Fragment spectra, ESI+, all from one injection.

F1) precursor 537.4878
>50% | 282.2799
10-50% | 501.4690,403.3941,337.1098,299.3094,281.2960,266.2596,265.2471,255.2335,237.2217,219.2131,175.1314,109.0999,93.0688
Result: Losses from the precursor: 2 H2O to 501.4690. Fragment formulas: 501.4690 C34H61O2+, 403.3941 C28H51O+, 255.2335 C16H31O2+, 237.2217 C16H29O+, 93.0688 C7H9+. Best ion formula, uncertain: C34H65O4+. Some main peaks are unassigned, so the spectrum may be mixed. RT = 8.5 min

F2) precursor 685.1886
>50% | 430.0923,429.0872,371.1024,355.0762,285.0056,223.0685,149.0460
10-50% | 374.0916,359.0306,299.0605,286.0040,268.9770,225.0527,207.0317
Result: Likely siloxane background ion. This scan alone may not settle the call. (p = 0.93). RT = 8.5 min

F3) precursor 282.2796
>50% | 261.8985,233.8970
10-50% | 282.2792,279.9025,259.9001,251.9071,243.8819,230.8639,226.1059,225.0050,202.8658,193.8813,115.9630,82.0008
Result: Best ion formula, uncertain: C18H36NO+. Some main peaks are unassigned, so the spectrum may be mixed. RT = 8.7 min

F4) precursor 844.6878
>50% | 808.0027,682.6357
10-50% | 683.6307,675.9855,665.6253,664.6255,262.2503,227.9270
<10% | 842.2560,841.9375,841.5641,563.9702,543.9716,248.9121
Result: Losses from the precursor: C6H10O5 to 682.6357, C6H12O6 to 664.6255. Best ion formula, uncertain: C48H94NO10+. This scan alone may not settle the call. RT = 8.7 min

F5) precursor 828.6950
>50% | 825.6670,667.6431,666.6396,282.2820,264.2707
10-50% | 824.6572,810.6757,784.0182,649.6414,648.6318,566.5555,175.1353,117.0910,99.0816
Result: Losses from the precursor: C6H10O5 to 666.6396, C6H12O6 to 648.6318. Assigned ions: 667.6431 C46H83O2+, 666.6396 C42H84NO4+, 648.6318 C42H82NO3+, 566.5555 C36H72NO3+, 264.2707 C18H34N+, 117.0910 C6H13O2+. C48H94NO9+; most likely C48H93NO9 as [M+H]+. No structure assigned. Likely class: Sphingolipids. (p = 0.75). RT = 8.7 min

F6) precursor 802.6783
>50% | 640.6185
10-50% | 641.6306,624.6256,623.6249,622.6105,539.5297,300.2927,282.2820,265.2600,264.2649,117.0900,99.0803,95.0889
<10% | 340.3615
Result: Losses from the precursor: C6H12O6 to 622.6105. Fragments: 624.6256 C40H82NO3+, 622.6105 C40H80NO3+, 117.0900 C6H13O2+, 99.0803 C6H11O+. Probably HexCer 40:0;O3, C46H91NO9, as [M+H]+. (p = 0.75). RT = 8.7 min

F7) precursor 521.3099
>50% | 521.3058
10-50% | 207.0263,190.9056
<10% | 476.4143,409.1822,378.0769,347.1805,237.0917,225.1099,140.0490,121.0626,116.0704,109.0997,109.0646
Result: Fragments with one fitting formula: 116.0704 C5H10NO2+. No confident formula. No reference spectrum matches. RT = 8.9 min

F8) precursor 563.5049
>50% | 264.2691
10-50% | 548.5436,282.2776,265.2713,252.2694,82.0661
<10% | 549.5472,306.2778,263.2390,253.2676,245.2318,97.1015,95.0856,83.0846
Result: Best ion formula, uncertain: C36H67O4+. This scan alone may not settle the call. Some main peaks are unassigned, so the spectrum may be mixed. RT = 9.0 min

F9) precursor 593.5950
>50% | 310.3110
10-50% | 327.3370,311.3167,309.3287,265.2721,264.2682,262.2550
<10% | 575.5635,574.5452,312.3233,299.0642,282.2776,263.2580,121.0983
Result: C38H77N2O2+; most likely C38H76N2O2 as [M+H]+. No structure assigned. This scan alone may not settle the call. (p = 0.71). RT = 9.2 min.
Chance of each structure for C38H76N2O2 [M+H]+: CCCCCCCCCCCCCCCCCC(=O)NCCNC(=O)CCCCCCCCCCCCCCCCC 0.36 | CC(C)CCCCCCCCCCCCCCC(=O)NCCNC(=O)CCCCCCCCCCCCCCC(C)C 0.07 | not listed 0.57

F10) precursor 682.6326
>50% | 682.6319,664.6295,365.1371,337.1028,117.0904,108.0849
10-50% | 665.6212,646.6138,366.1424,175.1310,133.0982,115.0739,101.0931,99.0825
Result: Losses from the precursor: 2 H2O to 646.6138. Best ion formula, uncertain: C42H84NO5+. This scan alone may not settle the call. RT = 9.3 min

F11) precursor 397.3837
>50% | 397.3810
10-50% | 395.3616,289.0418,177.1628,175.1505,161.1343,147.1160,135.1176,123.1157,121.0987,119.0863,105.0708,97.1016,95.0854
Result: Assigned ions: 147.1160 C11H15+, 119.0863 C9H11+, 105.0708 C8H9+, 95.0854 C7H11+. Best ion formula, uncertain: C29H49+. RT = 9.4 min

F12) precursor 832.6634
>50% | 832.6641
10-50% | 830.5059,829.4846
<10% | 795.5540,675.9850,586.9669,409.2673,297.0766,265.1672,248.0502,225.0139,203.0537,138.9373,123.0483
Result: Ion formula C48H91NNaO8+; adduct and structure open. Another ion of the same compound would help confirm this. RT = 9.6 min

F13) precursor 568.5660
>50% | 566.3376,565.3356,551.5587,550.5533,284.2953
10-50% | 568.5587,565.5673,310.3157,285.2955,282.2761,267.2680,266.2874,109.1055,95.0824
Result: Losses from the precursor: H2O to 550.5533. Ion formula C36H74NO3+; adduct and structure open. This scan alone may not settle the call. RT = 9.7 min

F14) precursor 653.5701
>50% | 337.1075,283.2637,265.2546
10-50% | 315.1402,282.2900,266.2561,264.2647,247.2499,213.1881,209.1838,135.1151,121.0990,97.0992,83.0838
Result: Fragment formulas: 283.2637 C18H35O2+, 265.2546 C18H33O+. Best ion formula, uncertain: C40H77O6+. RT = 9.7 min

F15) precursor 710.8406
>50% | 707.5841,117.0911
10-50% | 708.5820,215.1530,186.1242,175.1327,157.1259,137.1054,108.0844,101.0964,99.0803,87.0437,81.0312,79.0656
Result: Fragments with one fitting formula: 87.0437 C4H7O2+. No confident formula. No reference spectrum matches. RT = 9.7 min

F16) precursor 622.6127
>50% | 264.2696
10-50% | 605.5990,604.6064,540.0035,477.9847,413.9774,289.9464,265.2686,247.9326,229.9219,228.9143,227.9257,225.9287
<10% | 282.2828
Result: Assigned ions: 604.6064 C40H78NO2+, 264.2696 C18H34N+. Probably Cer 40:1;O2, C40H79NO3, as [M+H]+. RT = 9.7 min

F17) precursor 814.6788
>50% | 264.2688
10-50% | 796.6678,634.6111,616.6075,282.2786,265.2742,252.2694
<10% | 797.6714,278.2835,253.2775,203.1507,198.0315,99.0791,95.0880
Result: Losses from the precursor: H2O to 796.6678, C6H12O6 to 634.6111. Probably HexCer 41:1;O3, C47H91NO9, as [M+H]+. (p = 0.90). RT = 9.9 min

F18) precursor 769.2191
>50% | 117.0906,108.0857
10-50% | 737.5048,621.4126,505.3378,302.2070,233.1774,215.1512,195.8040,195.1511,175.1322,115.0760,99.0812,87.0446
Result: Fragments with one fitting formula: 99.0812 C6H11O+, 87.0446 C4H7O2+. No confident formula. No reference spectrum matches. RT = 9.9 min

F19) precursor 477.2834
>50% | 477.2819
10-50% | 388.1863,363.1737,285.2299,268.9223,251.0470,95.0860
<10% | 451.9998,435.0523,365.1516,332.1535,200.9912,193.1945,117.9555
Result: Fragments with one fitting formula: 95.0860 C7H11+. No confident formula. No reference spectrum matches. RT = 9.9 min

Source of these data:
Instrument: maXis
Sample metadata: run type: blank
Study: CMI - UVA Fecal Metabolomics 10.11.2018
Accession: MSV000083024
